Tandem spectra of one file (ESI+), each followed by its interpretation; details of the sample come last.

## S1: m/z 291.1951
55.0550 63 C4H7+
67.0547 78 C5H7+
76.0898 62
95.0858 94 C7H11+ (loss of C11H16O3)
149.1331 87 C11H17+ (loss of C7H10O3)
291.1952 999 C18H27O3+ precursor
Assignment: Best ion formula, uncertain: C18H27O3+. Confidence 0.80. Retention time: 344 s.
Ranked candidates for C18H26O3 [M+H]+: 0.12 C=C(C)C(=C)OCC(=O)OC1(C)C2CC3CC(C2)CC1C3; 0.88 not listed

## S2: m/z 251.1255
81.9286 61
193.0838 579 C9H14NaO3+ (loss of C3H6O)
251.1255 999 C12H20NaO4+ precursor
Assignment: Ion formula C12H20NaO4+; adduct and structure open. A better scan would help confirm this. Confidence 0.95. Retention time: 364 s.

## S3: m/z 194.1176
58.0656 177 C3H8N+ (loss of C8H8O2)
81.0698 14
84.9600 16
107.0491 36 C7H7O+ (loss of C4H9NO)
111.9689 14
129.9793 13
135.0441 600 C8H7O2+ (loss of C3H9N)
136.0474 17
147.1167 26
189.0433 27
194.1176 999 C11H16NO2+ precursor
Assignment: Tentatively (4-carboxyphenyl)methyl-trimethylazanium, C[N+](C)(C)Cc1ccc(C(=O)O)cc1 (C11H16NO2, [M]+). Confidence 0.58. Retention time: 373 s.
Ranked candidates for C11H16NO2 [M]+: 0.58 (4-carboxyphenyl)methyl-trimethylazanium, C[N+](C)(C)Cc1ccc(C(=O)O)cc1; 0.06 (3-carboxyphenyl)methyl-trimethylazanium, C[N+](C)(C)Cc1cccc(C(=O)O)c1; 0.36 not listed

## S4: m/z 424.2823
81.0701 81 C6H9+
109.1010 88 C8H13+
119.0858 108 C9H11+
121.1014 81 C9H13+
123.0418 148
133.1012 122 C10H13+
159.1174 106 C12H15+
175.1478 86 C13H19+
201.1639 82 C15H21+
237.1100 139
252.2688 999 C17H34N+ (loss of C3H9O6P)
270.2792 406 C17H36NO+ (loss of C3H7O5P)
406.2702 200
424.2820 168 C20H43NO6P+ precursor
Assignment: Best ion formula, uncertain: C20H43NO6P+. Confidence 0.66. Retention time: 360 s.

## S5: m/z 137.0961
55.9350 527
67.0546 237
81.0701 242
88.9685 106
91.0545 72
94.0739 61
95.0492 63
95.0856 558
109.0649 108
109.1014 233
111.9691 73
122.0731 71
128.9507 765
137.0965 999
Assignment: Ion formula C9H13O+; adduct and structure open. Retention time: 350 s.

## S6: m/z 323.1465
123.0416 102 C5H8NaO2+
155.0319 117 C5H8NaO4+ (loss of C10H16O2)
193.1580 71 C13H21O+ (loss of C2H3NaO5)
265.1057 156 C12H18NaO5+ (loss of C3H6O)
323.1468 999 C15H24NaO6+ precursor
Assignment: Best ion formula, uncertain: C15H24NaO6+. Confidence 0.89. Retention time: 343 s.

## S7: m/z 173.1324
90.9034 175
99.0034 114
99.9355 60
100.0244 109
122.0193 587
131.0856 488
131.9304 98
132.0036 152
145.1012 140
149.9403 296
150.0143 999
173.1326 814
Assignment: Ion formula C13H17+; adduct and structure open. A better scan would help confirm this. Some main peaks are unassigned, so the spectrum may be mixed. Retention time: 353 s.

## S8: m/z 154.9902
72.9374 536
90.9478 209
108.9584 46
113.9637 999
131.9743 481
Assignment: Likely inorganic or metal-containing ion. Confidence 0.80. Retention time: 354 s.

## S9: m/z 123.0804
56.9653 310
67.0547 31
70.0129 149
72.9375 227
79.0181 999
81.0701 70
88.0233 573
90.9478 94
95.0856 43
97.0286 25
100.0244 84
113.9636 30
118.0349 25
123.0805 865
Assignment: Ion C8H11O+, likely [M+H]+ of C8H10O; structure open. Retention time: 366 s.

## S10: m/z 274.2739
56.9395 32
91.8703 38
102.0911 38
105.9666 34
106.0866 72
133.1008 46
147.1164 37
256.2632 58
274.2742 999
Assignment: Ion formula C16H36NO2+; adduct and structure open. Retention time: 364 s.

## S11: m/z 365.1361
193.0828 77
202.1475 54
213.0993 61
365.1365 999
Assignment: Best ion formula, uncertain: C20H22NaO5+. A better scan would help confirm this. Retention time: 387 s.

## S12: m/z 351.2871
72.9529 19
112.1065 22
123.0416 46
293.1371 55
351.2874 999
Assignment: Best ion formula, uncertain: C20H40NaO3+. Retention time: 345 s.

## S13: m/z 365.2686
66.8871 16
92.8780 16
119.0721 17
123.0808 21 C8H11O+
138.0193 21
154.0639 16
219.1902 23
347.2580 108 C22H35O3+ (loss of H2O)
365.2687 999 C22H37O4+ precursor
Assignment: Best ion formula, uncertain: C22H37O4+. Confidence 0.80. Retention time: 385 s.
Ranked candidates for C22H36O4 [M+H]+: 0.11 2,4-dihydroxy-6-pentadecylbenzoic acid, CCCCCCCCCCCCCCCc1cc(O)cc(O)c1C(=O)O; 0.89 not listed

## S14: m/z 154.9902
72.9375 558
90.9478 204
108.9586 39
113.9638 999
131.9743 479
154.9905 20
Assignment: Likely inorganic or metal-containing ion. Confidence 0.80. Retention time: 387 s.

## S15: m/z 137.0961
55.9349 334
67.0546 243 C5H7+ (loss of C4H6O)
72.9374 75
81.0702 247 C6H9+ (loss of C3H4O)
91.0543 96 C7H7+ (loss of C2H6O)
95.0856 417 C7H11+ (loss of C2H2O)
97.0644 57 C6H9O+ (loss of C3H4)
109.0647 165 C7H9O+ (loss of C2H4)
109.1011 253 C8H13+ (loss of CO)
122.0728 147 C8H10O+•
128.9507 512
129.9793 58
132.9704 54
137.0965 999 C9H13O+ precursor
Assignment: Ion formula C9H13O+; adduct and structure open. Confidence 1.00. Retention time: 381 s.

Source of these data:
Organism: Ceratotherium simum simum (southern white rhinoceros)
Instrument: Q Exactive
Sample: method: C18 reverse phase, positive ESI, Q Exactive; latitude and longitude as deposited: 32.88 N, 117.23 W; material: feces; health: healthy; setting: zoo; sex: female; extract: methanol-water (1:1)
Dataset: SD Zoo - Rhino fecal samples 2019
